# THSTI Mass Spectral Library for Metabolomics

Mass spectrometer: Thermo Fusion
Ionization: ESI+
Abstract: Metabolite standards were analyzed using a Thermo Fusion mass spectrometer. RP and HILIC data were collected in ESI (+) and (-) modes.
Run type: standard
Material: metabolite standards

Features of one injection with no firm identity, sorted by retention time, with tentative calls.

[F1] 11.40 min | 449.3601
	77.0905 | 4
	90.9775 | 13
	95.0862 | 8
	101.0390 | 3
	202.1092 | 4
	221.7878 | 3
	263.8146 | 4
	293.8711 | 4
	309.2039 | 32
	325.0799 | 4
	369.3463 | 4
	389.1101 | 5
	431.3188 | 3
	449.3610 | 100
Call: The ion is C26H50NaO4+. This scan alone may not settle the call.

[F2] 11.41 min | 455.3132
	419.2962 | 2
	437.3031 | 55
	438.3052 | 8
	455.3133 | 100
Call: Neutral losses: H2O to 437.3031. Candidate ion formulas, none certain: C22H48O7P+ (score 0.58, explains 50%); C27H44NaO4+ (score 0.18, explains 58%). If right, neutral C22H47O7P, [M+H]+. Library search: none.

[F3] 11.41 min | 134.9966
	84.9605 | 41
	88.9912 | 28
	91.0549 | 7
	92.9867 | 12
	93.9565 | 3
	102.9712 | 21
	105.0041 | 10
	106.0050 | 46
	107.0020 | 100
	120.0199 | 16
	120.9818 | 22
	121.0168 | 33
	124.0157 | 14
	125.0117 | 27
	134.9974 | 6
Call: Probably not a sample metabolite as such: calcium adduct ion, CaC2H7O4+.

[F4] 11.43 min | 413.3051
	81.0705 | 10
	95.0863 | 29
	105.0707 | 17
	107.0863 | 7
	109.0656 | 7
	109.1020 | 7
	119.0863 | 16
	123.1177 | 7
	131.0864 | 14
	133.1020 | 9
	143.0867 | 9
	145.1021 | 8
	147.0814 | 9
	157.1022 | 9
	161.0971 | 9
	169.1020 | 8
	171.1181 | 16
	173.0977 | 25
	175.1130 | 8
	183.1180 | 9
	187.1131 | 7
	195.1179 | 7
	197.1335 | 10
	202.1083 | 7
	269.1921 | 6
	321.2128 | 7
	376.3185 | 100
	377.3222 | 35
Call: C27H41O3+; most likely C27H40O3 as [M+H]+. No structure assigned. Much of the strong signal is not assigned to this ion.

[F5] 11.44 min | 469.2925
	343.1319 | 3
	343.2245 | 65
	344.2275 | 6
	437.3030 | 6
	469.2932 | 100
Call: Candidate ion formulas, none certain: C22H46O8P+ (score 0.54, explains 62%). If right, neutral C22H45O8P, [M+H]+. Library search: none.

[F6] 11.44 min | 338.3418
	79.0550 | 10 <C6H7+>
	81.0706 | 49 <C6H9+>
	83.0499 | 7 <C5H7O+>
	83.0863 | 47 <C6H11+>
	91.0550 | 15 <C7H7+>
	93.0707 | 15 <C7H9+>
	95.0858 | 22 <C7H11+>
	97.0657 | 38 <C6H9O+>
	97.1014 | 100 <C7H13+>
	100.0759 | 47 <C5H10NO+>
	107.0858 | 47 <C8H11+>
	109.1021 | 52 <C8H13+>
	111.0807 | 43 <C7H11O+>
	111.1171 | 43 <C8H15+>
	114.0924 | 39 <C6H12NO+>
	121.1014 | 65 <C9H13+>
	123.1170 | 23 <C9H15+>
	125.0963 | 24 <C8H13O+>
	125.1328 | 7 <C9H17+>
	128.1072 | 18 <C7H14NO+>
	135.1170 | 64 <C10H15+>
	137.1328 | 8 <C10H17+>
	139.1120 | 15 <C9H15O+ (loss of C13H29N)>
	142.1228 | 7 <C8H16NO+ (loss of C14H28)>
	149.1327 | 34 <C11H17+ (loss of C11H27NO)>
	153.1277 | 9 <C10H17O+ (loss of C12H27N)>
	163.1483 | 15 <C12H19+ (loss of C10H25NO)>
	177.1639 | 6 <C13H21+ (loss of C9H23NO)>
Call: A weak lead: FA 22:1 amide, C22H43NO, [M+H]+.

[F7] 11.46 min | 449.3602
	54.9822 | 2
	55.9723 | 2
	72.9800 | 2
	88.0367 | 3
	90.9772 | 9
	107.0870 | 2
	169.0486 | 3
	236.8366 | 3
	309.2041 | 35 <C16H30NaO4+ (loss of C10H20)>
	312.0982 | 3
	349.8426 | 3
	449.3607 | 100 <C26H50NaO4+ (precursor)>
Call: C26H50NaO4+; most likely C26H50O4 as [M+Na]+. No structure assigned. This scan alone may not settle the call.
Possible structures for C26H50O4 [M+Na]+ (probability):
- bis(8-methylnonyl) hexanedioate, CC(C)CCCCCCCOC(=O)CCCCC(=O)OCCCCCCCC(C)C: 0.08
- didecyl hexanedioate, CCCCCCCCCCOC(=O)CCCCC(=O)OCCCCCCCCCC: 0.04
- bis(2-propylheptyl) hexanedioate, CCCCCC(CCC)COC(=O)CCCCC(=O)OCC(CCC)CCCCC: 0.03
- other: 0.85

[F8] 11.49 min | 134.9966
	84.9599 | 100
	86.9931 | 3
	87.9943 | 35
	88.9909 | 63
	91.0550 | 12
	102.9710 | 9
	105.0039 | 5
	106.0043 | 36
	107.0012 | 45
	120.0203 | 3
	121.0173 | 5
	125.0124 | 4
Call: Probably not a sample metabolite as such: calcium adduct ion, CaC2H7O4+.

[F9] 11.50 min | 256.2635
	97.0651 | 2
	97.1014 | 3 <C7H13+ (loss of C9H21NO)>
	100.0759 | 4 <C5H10NO+ (loss of C11H24)>
	102.0917 | 52 <C5H12NO+ (loss of C11H22)>
	116.1072 | 17 <C6H14NO+ (loss of C10H20)>
	130.1228 | 6 <C7H16NO+ (loss of C9H18)>
	144.1385 | 4 <C8H18NO+ (loss of C8H16)>
	158.1541 | 3 <C9H20NO+ (loss of C7H14)>
	172.1698 | 3 <C10H22NO+ (loss of C6H12)>
	186.1854 | 2
	256.2638 | 100 <C16H34NO+ (precursor)>
Call: C16H34NO+; most likely C16H33NO as [M+H]+. No structure assigned. Class: Fatty Acyls.
Possible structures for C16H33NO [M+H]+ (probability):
- Palmitamide, CCCCCCCCCCCCCCCC(N)=O: 0.10
- N,N-dimethyltetradecanamide, CCCCCCCCCCCCCC(=O)N(C)C: 0.05
- N-methylpentadecanamide, CCCCCCCCCCCCCCC(=O)NC: 0.04
- other: 0.81

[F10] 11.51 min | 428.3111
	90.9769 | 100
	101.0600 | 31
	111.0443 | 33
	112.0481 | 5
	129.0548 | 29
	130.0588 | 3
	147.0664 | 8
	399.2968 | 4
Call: Fragments with one fitting formula: 147.0664 C7H7N4+, 129.0548 C6H9O3+, 111.0443 C6H7O2+, 101.0600 C5H9O2+. No formula scored well. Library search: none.

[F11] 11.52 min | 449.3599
	55.0334 | 3
	55.0635 | 3
	90.9774 | 5
	95.0862 | 3 <C7H11+>
	168.8706 | 3
	176.1204 | 4 <C12H16O+•>
	207.9393 | 3
	212.1084 | 3
	243.2959 | 4
	309.2041 | 29 <C16H30NaO4+ (loss of C10H20)>
	449.3604 | 100 <C26H50NaO4+ (precursor)>
Call: Ion formula probably C26H50NaO4+. Class: Fatty Acyls.

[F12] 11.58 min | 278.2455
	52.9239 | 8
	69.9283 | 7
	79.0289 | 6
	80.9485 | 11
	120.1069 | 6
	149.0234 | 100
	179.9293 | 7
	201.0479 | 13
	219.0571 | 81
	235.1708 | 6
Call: The ion is C16H33NNaO+. This ion alone may not settle the call. Much of the strong signal is not assigned to this ion.

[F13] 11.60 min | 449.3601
	81.0703 | 3 <C6H9+>
	88.9426 | 4
	90.9774 | 4
	101.9934 | 3
	119.8539 | 3
	133.1733 | 3
	249.2983 | 3
	309.2039 | 26 <C16H30NaO4+ (loss of C10H20)>
	314.2108 | 4
	370.8411 | 3
	422.3346 | 3
	449.3609 | 100 <C26H50NaO4+ (precursor)>
Call: C26H50NaO4+; most likely C26H50O4 as [M+Na]+. No structure assigned. This scan alone may not settle the call.
Possible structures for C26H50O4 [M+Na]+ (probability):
- bis(8-methylnonyl) hexanedioate, CC(C)CCCCCCCOC(=O)CCCCC(=O)OCCCCCCCC(C)C: 0.09
- didecyl hexanedioate, CCCCCCCCCCOC(=O)CCCCC(=O)OCCCCCCCCCC: 0.04
- bis(2-propylheptyl) hexanedioate, CCCCCC(CCC)COC(=O)CCCCC(=O)OCC(CCC)CCCCC: 0.03
- other: 0.84

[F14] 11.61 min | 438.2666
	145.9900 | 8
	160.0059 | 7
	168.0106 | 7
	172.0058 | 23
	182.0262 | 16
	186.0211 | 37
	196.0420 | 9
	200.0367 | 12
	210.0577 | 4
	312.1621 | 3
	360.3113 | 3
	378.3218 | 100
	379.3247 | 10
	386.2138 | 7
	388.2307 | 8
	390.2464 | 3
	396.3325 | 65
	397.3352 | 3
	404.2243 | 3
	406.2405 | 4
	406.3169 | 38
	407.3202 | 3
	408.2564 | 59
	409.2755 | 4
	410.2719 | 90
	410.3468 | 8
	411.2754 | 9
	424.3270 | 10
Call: Neutral losses: CO to 410.2719, CH2O to 408.2564. No formula scored well. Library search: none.

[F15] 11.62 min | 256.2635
	88.0765 | 89 <C4H10NO+ (loss of C12H24)>
	95.0861 | 5 <C7H11+ (loss of C9H23NO)>
	97.1020 | 6 <C7H13+ (loss of C9H21NO)>
	102.0923 | 55 <C5H12NO+ (loss of C11H22)>
	109.1019 | 3
	116.1081 | 16 <C6H14NO+ (loss of C10H20)>
	130.1237 | 6 <C7H16NO+ (loss of C9H18)>
	144.1394 | 3
	256.2637 | 100 <C16H34NO+ (precursor)>
Call: [M+H]+ of C16H33NO; probably Palmitamide, CCCCCCCCCCCCCCCC(N)=O or a near isomer. Class: Fatty Acyls.
Possible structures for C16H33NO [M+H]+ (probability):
- Palmitamide, CCCCCCCCCCCCCCCC(N)=O: 0.70
- other: 0.30

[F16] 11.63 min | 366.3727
	79.0549 | 9 <C6H7+>
	81.0701 | 40 <C6H9+>
	83.0863 | 59 <C6H11+>
	85.1019 | 7 <C6H13+>
	86.0607 | 16 <C4H8NO+>
	93.0707 | 40 <C7H9+>
	95.0858 | 89 <C7H11+>
	97.0650 | 36 <C6H9O+>
	97.1014 | 100 <C7H13+>
	100.0760 | 32 <C5H10NO+>
	107.0864 | 39 <C8H11+>
	109.1014 | 50 <C8H13+>
	111.0807 | 37 <C7H11O+>
	111.1171 | 38 <C8H15+>
	114.0916 | 28 <C6H12NO+>
	121.1015 | 57 <C9H13+>
	123.1178 | 21 <C9H15+>
	125.0972 | 20 <C8H13O+>
	125.1331 | 6 <C9H17+>
	128.1081 | 17 <C7H14NO+>
	135.1170 | 56 <C10H15+>
	137.1335 | 6 <C10H17+>
	139.1128 | 9 <C9H15O+>
	142.1237 | 6 <C8H16NO+>
	149.1338 | 29 <C11H17+>
	163.1493 | 18 <C12H19+>
	195.1745 | 5 <C13H23O+ (loss of C11H25N)>
	331.3387 | 5
Call: C24H48NO+; most likely C24H47NO as [M+H]+. No structure assigned. Class: Fatty Acyls.

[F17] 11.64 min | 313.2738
	79.0549 | 9 <C6H7+>
	81.0706 | 42 <C6H9+>
	83.0863 | 24 <C6H11+>
	85.1014 | 47 <C6H13+>
	89.0605 | 14
	93.0706 | 5 <C7H9+>
	95.0858 | 100 <C7H11+>
	97.1021 | 22 <C7H13+>
	103.0756 | 16 <C5H11O2+>
	109.1021 | 44 <C8H13+>
	117.0918 | 5 <C6H13O2+ (loss of C13H24O)>
	123.1179 | 14 <C9H15+ (loss of C10H22O3)>
	137.1335 | 5 <C10H17+ (loss of C9H20O3)>
Call: Probably MG 16:0, C19H38O4, as [M+H-H2O]+.

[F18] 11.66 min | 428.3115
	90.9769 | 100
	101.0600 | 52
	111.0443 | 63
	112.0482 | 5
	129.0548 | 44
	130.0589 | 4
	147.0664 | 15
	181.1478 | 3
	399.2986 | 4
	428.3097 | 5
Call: Fragments with one fitting formula: 147.0664 C7H7N4+, 129.0548 C6H9O3+, 111.0443 C6H7O2+, 101.0600 C5H9O2+. No formula scored well. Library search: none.

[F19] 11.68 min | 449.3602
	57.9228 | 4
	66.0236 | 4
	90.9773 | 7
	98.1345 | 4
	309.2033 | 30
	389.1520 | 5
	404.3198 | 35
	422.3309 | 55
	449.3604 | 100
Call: The ion is C26H50NaO4+. This scan alone may not settle the call.
